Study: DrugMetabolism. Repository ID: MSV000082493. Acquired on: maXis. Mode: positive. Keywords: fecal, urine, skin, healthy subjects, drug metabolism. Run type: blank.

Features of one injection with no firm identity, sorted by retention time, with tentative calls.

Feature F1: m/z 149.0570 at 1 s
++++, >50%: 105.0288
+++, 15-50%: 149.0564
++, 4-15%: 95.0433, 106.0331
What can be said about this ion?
Tentative composition C7H10NaO2+. This scan alone may not settle the call. Much of the strong signal is not assigned to this ion.

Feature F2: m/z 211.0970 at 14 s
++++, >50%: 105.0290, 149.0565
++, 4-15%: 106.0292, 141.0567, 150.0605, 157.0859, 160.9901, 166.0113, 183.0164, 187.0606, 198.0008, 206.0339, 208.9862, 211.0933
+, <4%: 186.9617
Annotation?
Composition C11H15O4+; not identified further. This scan alone may not settle the call. Much of the strong signal is not assigned to this ion.

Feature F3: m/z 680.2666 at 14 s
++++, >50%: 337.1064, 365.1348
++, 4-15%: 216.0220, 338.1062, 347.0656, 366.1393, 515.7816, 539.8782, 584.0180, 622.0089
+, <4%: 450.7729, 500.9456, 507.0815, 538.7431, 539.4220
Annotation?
Ranked ion formulas (unconfirmed): C36H42NO12+ 0.08.

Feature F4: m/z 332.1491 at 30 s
++++, >50%: 149.0578 [C9H9O2+]
+++, 15-50%: 150.0630
++, 4-15%: 105.0305, 121.0243, 199.0140, 252.8896, 266.9330
+, <4%: 117.9504, 165.0543
Annotation?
Tentative composition C18H22NO5+. This ion alone may not settle the call. Confidence 0.82.

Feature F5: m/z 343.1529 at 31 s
++++, >50%: 163.0730 [C10H11O2+]
++, 4-15%: 105.0285, 164.0766, 197.0085, 220.9794, 267.0243, 323.8663, 341.2752
+, <4%: 183.0941, 238.9978, 246.9813, 330.0415
Which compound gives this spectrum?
[M+H]+ of C20H22O5; best candidate, uncertain: Di(propylene glycol) dibenzoate, CC(COCC(C)OC(=O)c1ccccc1)OC(=O)c1ccccc1. This scan alone may not settle the call. Confidence 0.56.
Ranked candidates for C20H22O5 [M+H]+: Di(propylene glycol) dibenzoate, CC(COCC(C)OC(=O)c1ccccc1)OC(=O)c1ccccc1, p=0.56; 2-(2-benzoyloxypropoxy)propyl benzoate, CC(COC(=O)c1ccccc1)OCC(C)OC(=O)c1ccccc1, p=0.04; none of these, p=0.40

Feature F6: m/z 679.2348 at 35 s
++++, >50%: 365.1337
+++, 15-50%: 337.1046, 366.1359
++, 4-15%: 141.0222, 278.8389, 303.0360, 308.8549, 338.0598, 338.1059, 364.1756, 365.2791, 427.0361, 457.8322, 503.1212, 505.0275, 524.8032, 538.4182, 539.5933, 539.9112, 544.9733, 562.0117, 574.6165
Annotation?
Ranked ion formulas (unconfirmed): C36H39O13+ 0.17.

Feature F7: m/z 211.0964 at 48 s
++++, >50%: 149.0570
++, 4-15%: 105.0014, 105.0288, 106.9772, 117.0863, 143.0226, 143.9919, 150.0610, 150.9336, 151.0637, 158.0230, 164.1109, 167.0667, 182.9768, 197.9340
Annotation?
Composition C11H15O4+; not identified further. This scan alone may not settle the call. Much of the strong signal is not assigned to this ion.

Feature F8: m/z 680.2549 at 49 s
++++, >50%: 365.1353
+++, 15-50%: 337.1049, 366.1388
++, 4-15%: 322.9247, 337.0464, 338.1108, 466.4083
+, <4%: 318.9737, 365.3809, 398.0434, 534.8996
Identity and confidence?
Ranked ion formulas (unconfirmed): C32H42NO15+ 0.25.

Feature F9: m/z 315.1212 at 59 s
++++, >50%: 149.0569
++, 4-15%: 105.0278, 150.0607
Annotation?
Composition C18H19O5+; not identified further. This scan alone may not settle the call. Much of the strong signal is not assigned to this ion.

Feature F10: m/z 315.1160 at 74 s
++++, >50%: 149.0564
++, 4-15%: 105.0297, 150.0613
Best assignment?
Ranked ion formulas (unconfirmed): C11H20N2NaO7+ 0.09.

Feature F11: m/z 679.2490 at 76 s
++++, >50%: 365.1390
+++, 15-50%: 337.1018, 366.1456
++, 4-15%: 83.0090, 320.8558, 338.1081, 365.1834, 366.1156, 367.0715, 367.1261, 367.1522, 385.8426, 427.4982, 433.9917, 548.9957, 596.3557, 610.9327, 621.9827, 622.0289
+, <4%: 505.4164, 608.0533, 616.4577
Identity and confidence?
Tentative composition C35H35N8O5S+. This scan alone may not settle the call. Confidence 0.70.
Ranked candidates for C35H34N8O5S [M+H]+: [C-]#[N+]C(=Cc1cc2c(s1)-c1ccc(N(C)CCOC(=O)NCc3ccc(COc4nc(N)nc5nc[nH]c45)cc3)cc1C2(C)C)C(=O)OC, p=0.19; COC(=O)C(C#N)=Cc1cc2c(s1)-c1ccc(N(C)CCOC(=O)NCc3ccc(COc4nc(N)nc5nc[nH]c45)cc3)cc1C2(C)C, p=0.08; none of these, p=0.73

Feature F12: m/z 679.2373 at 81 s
++++, >50%: 365.1359
+++, 15-50%: 337.1039, 338.1094, 366.1456
++, 4-15%: 189.0586 [C8H13O3S+], 339.0954, 490.9617, 498.8506, 507.9859, 617.1901 [C34H29N6O4S+ (loss of CH6N2O)]
+, <4%: 326.2101, 330.9618, 369.9813, 394.2406, 438.9705, 479.1965, 494.9481, 546.9126, 552.8109, 622.8674
Best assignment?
Tentative composition C35H35N8O5S+. This scan alone may not settle the call. Confidence 0.51.
Ranked candidates for C35H34N8O5S [M+H]+: [C-]#[N+]C(=Cc1cc2c(s1)-c1ccc(N(C)CCOC(=O)NCc3ccc(COc4nc(N)nc5nc[nH]c45)cc3)cc1C2(C)C)C(=O)OC, p=0.07; COC(=O)C(C#N)=Cc1cc2c(s1)-c1ccc(N(C)CCOC(=O)NCc3ccc(COc4nc(N)nc5nc[nH]c45)cc3)cc1C2(C)C, p=0.03; none of these, p=0.90

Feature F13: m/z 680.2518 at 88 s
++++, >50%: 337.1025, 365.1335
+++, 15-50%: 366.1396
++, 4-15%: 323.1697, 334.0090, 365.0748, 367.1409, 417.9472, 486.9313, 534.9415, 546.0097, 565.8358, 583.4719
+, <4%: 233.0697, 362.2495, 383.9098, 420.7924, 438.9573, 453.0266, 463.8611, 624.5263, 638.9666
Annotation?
Ranked ion formulas (unconfirmed): C39H38NO10+ 0.17; C32H42NO15+ 0.12.

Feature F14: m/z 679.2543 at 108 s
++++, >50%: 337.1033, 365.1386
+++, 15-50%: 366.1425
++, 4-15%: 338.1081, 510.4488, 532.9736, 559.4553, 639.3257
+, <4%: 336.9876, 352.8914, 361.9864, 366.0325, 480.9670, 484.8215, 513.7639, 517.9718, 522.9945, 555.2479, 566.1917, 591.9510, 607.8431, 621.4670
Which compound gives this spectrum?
Ranked ion formulas (unconfirmed): C40H39O10+ 0.35.

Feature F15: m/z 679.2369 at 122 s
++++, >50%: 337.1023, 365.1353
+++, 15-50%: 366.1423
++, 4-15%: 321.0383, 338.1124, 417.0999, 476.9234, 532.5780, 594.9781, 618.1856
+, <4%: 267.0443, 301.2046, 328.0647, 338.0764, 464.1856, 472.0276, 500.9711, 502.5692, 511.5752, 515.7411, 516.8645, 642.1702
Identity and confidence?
Ranked ion formulas (unconfirmed): C36H39O13+ 0.26.

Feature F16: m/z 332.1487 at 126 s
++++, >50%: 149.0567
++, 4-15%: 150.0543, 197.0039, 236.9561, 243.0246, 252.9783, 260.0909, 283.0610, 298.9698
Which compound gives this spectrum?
Tentative composition C18H22NO5+. This scan alone may not settle the call. Much of the strong signal is not assigned to this ion.

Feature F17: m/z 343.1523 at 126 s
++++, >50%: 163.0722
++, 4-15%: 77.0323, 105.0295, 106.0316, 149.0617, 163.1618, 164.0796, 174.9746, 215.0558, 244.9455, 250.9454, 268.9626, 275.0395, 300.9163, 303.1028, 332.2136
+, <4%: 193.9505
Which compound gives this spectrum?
Tentative composition C20H23O5+. This scan alone may not settle the call. Much of the strong signal is not assigned to this ion.

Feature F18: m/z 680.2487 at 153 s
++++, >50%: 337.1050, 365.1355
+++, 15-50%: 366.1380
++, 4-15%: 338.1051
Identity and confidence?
Ranked ion formulas (unconfirmed): C39H38NO10+ 0.30.

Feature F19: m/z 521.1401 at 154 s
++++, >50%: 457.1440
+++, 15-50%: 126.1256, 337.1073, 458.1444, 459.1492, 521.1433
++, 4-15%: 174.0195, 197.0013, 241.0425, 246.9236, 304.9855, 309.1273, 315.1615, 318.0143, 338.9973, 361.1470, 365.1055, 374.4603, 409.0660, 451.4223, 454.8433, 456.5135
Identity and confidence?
Ranked ion formulas (unconfirmed): C15H31N4O12P2+ 0.15; C23H25N2O12+ 0.11. Small ions: 126.1256 C8H16N+.

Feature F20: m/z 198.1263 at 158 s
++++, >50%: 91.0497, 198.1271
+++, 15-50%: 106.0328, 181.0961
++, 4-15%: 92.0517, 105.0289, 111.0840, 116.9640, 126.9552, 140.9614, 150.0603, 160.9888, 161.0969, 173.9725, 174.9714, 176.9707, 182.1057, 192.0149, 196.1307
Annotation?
Composition C14H16N+; not identified further. This scan alone may not settle the call.

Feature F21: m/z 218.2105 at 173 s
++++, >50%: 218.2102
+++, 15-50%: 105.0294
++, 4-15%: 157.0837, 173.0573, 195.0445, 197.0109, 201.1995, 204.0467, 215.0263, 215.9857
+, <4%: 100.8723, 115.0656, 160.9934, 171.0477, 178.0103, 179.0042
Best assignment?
Tentative composition C12H28NO2+. This scan alone may not settle the call.

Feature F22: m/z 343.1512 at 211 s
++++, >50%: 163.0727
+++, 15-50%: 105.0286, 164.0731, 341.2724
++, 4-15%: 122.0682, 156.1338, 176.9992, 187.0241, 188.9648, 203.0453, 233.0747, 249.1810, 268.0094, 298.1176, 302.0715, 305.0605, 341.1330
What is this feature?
Tentative composition C20H23O5+. This scan alone may not settle the call. Much of the strong signal is not assigned to this ion.
